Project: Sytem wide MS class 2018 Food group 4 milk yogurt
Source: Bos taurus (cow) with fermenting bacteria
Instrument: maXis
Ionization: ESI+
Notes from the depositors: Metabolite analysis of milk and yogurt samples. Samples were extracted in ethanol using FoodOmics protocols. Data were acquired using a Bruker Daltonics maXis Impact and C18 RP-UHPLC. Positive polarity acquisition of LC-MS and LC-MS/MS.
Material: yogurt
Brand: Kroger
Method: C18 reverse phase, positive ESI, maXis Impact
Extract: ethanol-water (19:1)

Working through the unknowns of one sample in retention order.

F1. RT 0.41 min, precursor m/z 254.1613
BIG PEAKS: 195.113 [C10H15N2O2+ (CH5N3 lost)]
MID-SIZE PEAKS: 167.118 [C9H15N2O+ (C2H5N3O lost)]	125.071 [C6H9N2O+ (C5H11N3O lost)]
SMALL PEAKS: 254.161 [C11H20N5O2+ (precursor)]	196.116	194.129 [C10H16N3O+ (CH4N2O lost)]	154.074	122.097	98.061 [C5H8NO+ (C6H12N4O lost)]	70.067
ID: Tentatively Verpacamide A, NC(N)=NCCCC1NC(=O)C2CCCN2C1=O or a related isomer (C11H19N5O2, [M+H]+). Likely class: Carboxylic acids and derivatives.
Chance of each structure for C11H19N5O2 [M+H]+: Verpacamide A, NC(N)=NCCCC1NC(=O)C2CCCN2C1=O 0.68; something else 0.32

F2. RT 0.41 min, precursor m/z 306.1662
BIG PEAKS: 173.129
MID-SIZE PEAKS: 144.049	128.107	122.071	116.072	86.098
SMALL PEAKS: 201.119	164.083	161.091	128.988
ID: Low-mass fragments fit 173.129 C8H17N2O2+, 128.107 C7H14NO+.

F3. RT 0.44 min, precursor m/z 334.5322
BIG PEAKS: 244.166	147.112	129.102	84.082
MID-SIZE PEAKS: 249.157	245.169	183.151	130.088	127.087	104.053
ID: Low-mass fragments fit 129.102 C6H13N2O+, 127.087 C6H11N2O+.

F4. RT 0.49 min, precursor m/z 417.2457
BIG PEAKS: 417.247 [C17H33N6O6+ (precursor)]	304.160 [C11H22N5O5+ (C6H11NO lost)]	241.129 [C10H17N4O3+ (C7H16N2O3 lost)]
MID-SIZE PEAKS: 400.218 [C17H30N5O6+ (NH3 lost)]	287.136 [C11H19N4O5+ (C6H14N2O lost)]	240.133 [C9H16N6O2+•]	199.107 [C9H15N2O3+]	129.103 [C6H13N2O+]	112.088 [C5H10N3+]	70.067
ID: Tentatively Arg-Glu-Ile, CCC(C)C(NC(=O)C(CCC(=O)O)NC(=O)C(N)CCCN=C(N)N)C(=O)O or a related isomer (C17H32N6O6, [M+H]+).
Chance of each structure for C17H32N6O6 [M+H]+: Arg-Glu-Ile, CCC(C)C(NC(=O)C(CCC(=O)O)NC(=O)C(N)CCCN=C(N)N)C(=O)O 0.15; Arg-Glu-Leu, CC(C)CC(NC(=O)C(CCC(=O)O)NC(=O)C(N)CCCN=C(N)N)C(=O)O 0.10; something else 0.75

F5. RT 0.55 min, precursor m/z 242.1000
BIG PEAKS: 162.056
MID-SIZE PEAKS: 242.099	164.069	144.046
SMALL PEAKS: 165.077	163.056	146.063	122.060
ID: Ion formula C9H17NNaO5+; adduct and structure open. Another ion of the same compound would help confirm this.

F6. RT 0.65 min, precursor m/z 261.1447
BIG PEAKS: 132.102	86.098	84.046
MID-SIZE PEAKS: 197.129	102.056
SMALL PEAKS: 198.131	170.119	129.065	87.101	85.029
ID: Best ion formula, uncertain: C11H21N2O5+. Another ion of the same compound would help confirm this.

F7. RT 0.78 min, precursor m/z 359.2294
BIG PEAKS: 133.061 [C4H9N2O3+]	86.098
MID-SIZE PEAKS: 246.145 [C10H20N3O4+ (C6H11NO lost)]	229.117	199.181 [C11H23N2O+ (C5H8N2O4 lost)]
SMALL PEAKS: 230.120	227.174	200.183	126.092	87.101
ID: Best ion formula, uncertain: C16H31N4O5+. The call may need more than this one scan.
Chance of each structure for C16H30N4O5 [M+H]+: Gln-Val-Leu, CC(C)CC(NC(=O)C(NC(=O)C(N)CCC(N)=O)C(C)C)C(=O)O 0.21; Gln-Val-Ile, CCC(C)C(NC(=O)C(NC(=O)C(N)CCC(N)=O)C(C)C)C(=O)O 0.07; something else 0.72

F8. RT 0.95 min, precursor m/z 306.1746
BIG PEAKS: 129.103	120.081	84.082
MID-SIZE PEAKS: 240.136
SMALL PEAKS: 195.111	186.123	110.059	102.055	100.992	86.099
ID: Low-mass fragments fit 120.081 C8H10N+, 102.055 C4H8NO2+.

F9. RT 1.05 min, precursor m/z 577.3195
BIG PEAKS: 442.229 [C19H32N5O7+ (C5H13NO3 lost)]	371.192	270.145 [C12H20N3O4+]	242.114 [C10H16N3O4+]	201.123 [C9H17N2O3+]	189.124 [C8H17N2O3+]	183.112 [C9H15N2O2+]	173.128 [C8H17N2O2+]	173.092 [C7H13N2O3+]	171.077 [C7H11N2O3+]
ID: [M+H]+ of C24H44N6O10; probably CC(NC(=O)C(NC(=O)C(CO)NC(=O)C(NC(=O)C(N)C(C)C)C(C)O)C(C)O)C(=O)NC(C(=O)O)C(C)C or a near isomer. Likely class: Carboxylic acids and derivatives.
Chance of each structure for C24H44N6O10 [M+H]+: CC(NC(=O)C(NC(=O)C(CO)NC(=O)C(NC(=O)C(N)C(C)C)C(C)O)C(C)O)C(=O)NC(C(=O)O)C(C)C 0.71; something else 0.29

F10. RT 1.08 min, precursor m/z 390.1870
BIG PEAKS: 243.133 [C11H19N2O4+ (C5H9NO4 lost)]	231.097 [C9H15N2O5+ (C7H13NO3 lost)]	213.087 [C9H13N2O4+ (C7H15NO4 lost)]	197.129 [C10H17N2O2+ (C6H11NO6 lost)]	195.077 [C9H11N2O3+ (C7H17NO5 lost)]	167.082 [C8H11N2O2+]	132.102 [C6H14NO2+]	102.055 [C4H8NO2+]	84.046
MID-SIZE PEAKS: 129.066 [C5H9N2O2+]
ID: Tentatively Glu-Glu-Ile, CCC(C)C(NC(=O)C(CCC(=O)O)NC(=O)C(N)CCC(=O)O)C(=O)O or a related isomer (C16H27N3O8, [M+H]+).
Chance of each structure for C16H27N3O8 [M+H]+: Glu-Glu-Leu, CC(C)CC(NC(=O)C(CCC(=O)O)NC(=O)C(N)CCC(=O)O)C(=O)O 0.30; Glu-Glu-Ile, CCC(C)C(NC(=O)C(CCC(=O)O)NC(=O)C(N)CCC(=O)O)C(=O)O 0.08; something else 0.62

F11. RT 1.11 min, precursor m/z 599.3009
BIG PEAKS: 599.301 [C24H44N6NaO10+ (precursor)]
MID-SIZE PEAKS: 500.231 [C19H35N5NaO9+ (C5H9NO lost)]
SMALL PEAKS: 581.290 [C24H42N6NaO9+ (H2O lost)]	555.276	537.270	501.235	482.224	456.206 [C17H31N5NaO8+ (C7H13NO2 lost)]	429.197	383.196 [C22H27N2O4+]
ID: Tentatively CC(NC(=O)C(NC(=O)C(CO)NC(=O)C(NC(=O)C(N)C(C)C)C(C)O)C(C)O)C(=O)NC(C(=O)O)C(C)C or a related isomer (C24H44N6O10, [M+Na]+). Likely class: Carboxylic acids and derivatives.
Chance of each structure for C24H44N6O10 [M+Na]+: CC(NC(=O)C(NC(=O)C(CO)NC(=O)C(NC(=O)C(N)C(C)C)C(C)O)C(C)O)C(=O)NC(C(=O)O)C(C)C 0.13; something else 0.87

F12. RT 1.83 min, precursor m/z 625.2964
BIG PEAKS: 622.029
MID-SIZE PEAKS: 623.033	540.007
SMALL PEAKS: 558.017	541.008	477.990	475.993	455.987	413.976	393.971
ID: Best ion formula, uncertain: C29H42N6NaO8+. The call may need more than this one scan. Some main peaks are unassigned, so the spectrum may be mixed.

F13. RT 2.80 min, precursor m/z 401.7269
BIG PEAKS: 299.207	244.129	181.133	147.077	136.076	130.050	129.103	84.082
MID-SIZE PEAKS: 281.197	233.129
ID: Low-mass fragments fit 147.077 C5H11N2O3+, 136.076 C8H10NO+, 130.050 C5H8NO3+, 129.103 C6H13N2O+.

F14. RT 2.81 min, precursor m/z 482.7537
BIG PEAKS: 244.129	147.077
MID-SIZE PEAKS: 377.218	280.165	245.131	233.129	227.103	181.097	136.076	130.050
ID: Low-mass fragments fit 147.077 C5H11N2O3+, 136.076 C8H10NO+, 130.050 C5H8NO3+.

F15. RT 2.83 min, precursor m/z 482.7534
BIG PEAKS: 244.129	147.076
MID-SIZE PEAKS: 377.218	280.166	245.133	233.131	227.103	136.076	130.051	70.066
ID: Low-mass fragments fit 147.076 C5H11N2O3+, 136.076 C8H10NO+.

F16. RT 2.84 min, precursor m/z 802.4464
BIG PEAKS: 802.446 [C38H60N9O10+ (precursor)]	504.246 [C24H34N5O7+]	244.129 [C10H18N3O4+]
MID-SIZE PEAKS: 559.322	505.250	245.132
SMALL PEAKS: 560.325	299.207 [C14H27N4O3+]	261.124 [C14H17N2O3+]	233.127
ID: Tentatively CC(NC(=O)C(N)CCCCN)C(=O)NC(C(=O)N1CCCC1C(=O)NC(Cc1ccc(O)cc1)C(=O)N1CCCC1C(=O)NC(CCC(N)=O)C(=O)O)C(C)C or a related isomer (C38H59N9O10, [M+H]+). Likely class: Carboxylic acids and derivatives.
Chance of each structure for C38H59N9O10 [M+H]+: CC(NC(=O)C(N)CCCCN)C(=O)NC(C(=O)N1CCCC1C(=O)NC(Cc1ccc(O)cc1)C(=O)N1CCCC1C(=O)NC(CCC(N)=O)C(=O)O)C(C)C 0.52; CC(N)C(=O)NC(CCCCN)C(=O)NC(C(=O)N1CCCC1C(=O)NC(Cc1ccc(O)cc1)C(=O)N1CCCC1C(=O)NC(CCC(N)=O)C(=O)O)C(C)C (in silico) 0.04; something else 0.44

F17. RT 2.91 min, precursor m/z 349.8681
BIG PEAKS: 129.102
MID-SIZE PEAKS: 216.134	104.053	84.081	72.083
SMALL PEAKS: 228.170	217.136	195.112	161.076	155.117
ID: Low-mass fragments fit 129.102 C6H13N2O+, 84.081 C5H10N+.

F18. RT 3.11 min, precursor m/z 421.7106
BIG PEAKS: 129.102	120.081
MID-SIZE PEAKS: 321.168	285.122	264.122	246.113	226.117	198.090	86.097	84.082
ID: Low-mass fragments fit 120.081 C8H10N+, 86.097 C5H12N+.

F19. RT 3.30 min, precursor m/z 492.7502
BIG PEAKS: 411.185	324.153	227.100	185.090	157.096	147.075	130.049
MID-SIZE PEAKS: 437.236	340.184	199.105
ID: No confident match or formula.

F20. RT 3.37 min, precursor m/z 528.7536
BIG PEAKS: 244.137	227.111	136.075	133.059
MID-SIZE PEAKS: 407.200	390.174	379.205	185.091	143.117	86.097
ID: Low-mass fragments fit 86.097 C5H12N+.

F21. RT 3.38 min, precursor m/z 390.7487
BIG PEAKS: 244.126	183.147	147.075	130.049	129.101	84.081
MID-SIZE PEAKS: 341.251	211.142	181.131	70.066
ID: Low-mass fragments fit 84.081 C5H10N+.

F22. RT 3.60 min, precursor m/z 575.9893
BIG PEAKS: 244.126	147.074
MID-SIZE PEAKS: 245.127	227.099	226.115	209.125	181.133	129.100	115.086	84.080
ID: Low-mass fragments fit 115.086 C5H11N2O+.

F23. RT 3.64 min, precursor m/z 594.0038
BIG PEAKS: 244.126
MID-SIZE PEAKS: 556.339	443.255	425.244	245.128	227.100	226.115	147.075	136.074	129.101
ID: Not annotated.

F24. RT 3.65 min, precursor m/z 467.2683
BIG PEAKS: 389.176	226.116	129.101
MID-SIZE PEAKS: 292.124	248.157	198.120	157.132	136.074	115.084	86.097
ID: Low-mass fragments fit 86.097 C5H12N+.

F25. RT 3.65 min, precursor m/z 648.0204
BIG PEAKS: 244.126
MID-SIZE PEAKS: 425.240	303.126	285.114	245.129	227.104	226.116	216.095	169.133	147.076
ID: Low-mass fragments fit 147.076 C5H11N2O3+.

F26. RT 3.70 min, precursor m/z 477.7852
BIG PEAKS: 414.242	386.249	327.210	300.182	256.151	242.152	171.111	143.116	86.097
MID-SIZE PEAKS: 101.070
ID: Low-mass fragments fit 101.070 C4H9N2O+, 86.097 C5H12N+.

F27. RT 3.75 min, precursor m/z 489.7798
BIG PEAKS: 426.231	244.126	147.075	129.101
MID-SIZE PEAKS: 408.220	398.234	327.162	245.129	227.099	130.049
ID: No confident match or formula.

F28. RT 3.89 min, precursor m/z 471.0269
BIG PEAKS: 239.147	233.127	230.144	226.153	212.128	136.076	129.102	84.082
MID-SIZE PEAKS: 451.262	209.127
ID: Unassigned.

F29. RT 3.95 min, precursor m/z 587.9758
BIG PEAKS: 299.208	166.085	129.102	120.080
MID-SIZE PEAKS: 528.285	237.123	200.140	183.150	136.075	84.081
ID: Low-mass fragments fit 129.102 C6H13N2O+, 120.080 C8H10N+, 84.081 C5H10N+.

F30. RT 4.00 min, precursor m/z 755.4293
BIG PEAKS: 585.325	454.226 [C15H32N7O9+]	355.161	226.118 [C10H16N3O3+]
MID-SIZE PEAKS: 624.333 [C28H46N7O9+ (C6H13NO2 lost)]	586.326	526.269 [C18H38N8O10+•]	525.263 [C18H37N8O10+]	356.160	142.123 [C8H16NO+]
ID: C34H59N8O11+; most likely C34H58N8O11 as [M+H]+. No structure assigned.

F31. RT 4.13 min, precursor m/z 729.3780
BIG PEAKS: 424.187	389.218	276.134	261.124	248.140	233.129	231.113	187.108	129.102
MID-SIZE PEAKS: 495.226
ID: Low-mass fragments fit 129.102 C6H13N2O+.

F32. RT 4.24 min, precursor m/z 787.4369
BIG PEAKS: 787.436 [C38H59N8O10+ (precursor)]	640.367 [C29H50N7O9+ (C9H9NO lost)]	217.135
MID-SIZE PEAKS: 657.345 [C32H47N7O8+•]	656.341	641.371	543.315	245.128 [C14H17N2O2+]	226.120	120.082
ID: Tentatively CC(C)CC(NC(=O)C(NC(=O)C(CO)NC(=O)C(CCC(N)=O)NC(=O)C1CCCN1C(=O)C1CCCN1C(=O)C(N)Cc1ccccc1)C(C)C)C(=O)O or a related isomer (C38H58N8O10, [M+H]+). Likely class: Polypeptides.
Chance of each structure for C38H58N8O10 [M+H]+: CC(C)CC(NC(=O)C(NC(=O)C(CO)NC(=O)C(CCC(N)=O)NC(=O)C1CCCN1C(=O)C1CCCN1C(=O)C(N)Cc1ccccc1)C(C)C)C(=O)O 0.56; something else 0.44

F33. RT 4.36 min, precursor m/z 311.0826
BIG PEAKS: 156.079	156.013
MID-SIZE PEAKS: 311.084 [C12H15N4O4S+ (precursor)]	191.023 [C4H7N4O3S+ (C8H8O lost)]	183.018	165.008	154.061 [C6H8N3O2+ (*Nc1cc(OC)nc(OC)n1)]	146.998	108.046	92.050 [C6H6N+ (*c1ccc(N)cc1)]
ID: Likely Sulfadimethoxine, COc1cc(NS(=O)(=O)c2ccc(N)cc2)nc(OC)n1 (C12H14N4O4S, [M+H]+). Likely class: Benzene and substituted derivatives.
Chance of each structure for C12H14N4O4S [M+H]+: Sulfadimethoxine, COc1cc(NS(=O)(=O)c2ccc(N)cc2)nc(OC)n1 0.75; sulphamoprine, COc1cc(OC)nc(NS(=O)(=O)c2ccc(N)cc2)n1 0.09; Sulfadoxine, COc1ncnc(NS(=O)(=O)c2ccc(N)cc2)c1OC 0.05; something else 0.11

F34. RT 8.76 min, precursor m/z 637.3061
BIG PEAKS: 581.244 [C29H43O8P2+ (C4H8 lost)]	393.088 [C15H23O8P2+]	337.024 [C11H15O8P2+]
MID-SIZE PEAKS: 637.306 [C33H51O8P2+ (precursor)]	582.249	525.182 [C25H35O8P2+ (C8H16 lost)]	469.118 [C21H27O8P2+ (C12H24 lost)]	394.093	147.117 [C11H15+]
SMALL PEAKS: 239.045 [C4H17O7P2+]
ID: Best ion formula, uncertain: C33H51O8P2+.
Chance of each structure for C33H50O8P2 [M+H]+: CC(C)(C)c1ccc(OP2(=O)OCC3(CO2)COP(=O)(Oc2ccc(C(C)(C)C)cc2C(C)(C)C)OC3)c(C(C)(C)C)c1 0.47; something else 0.53
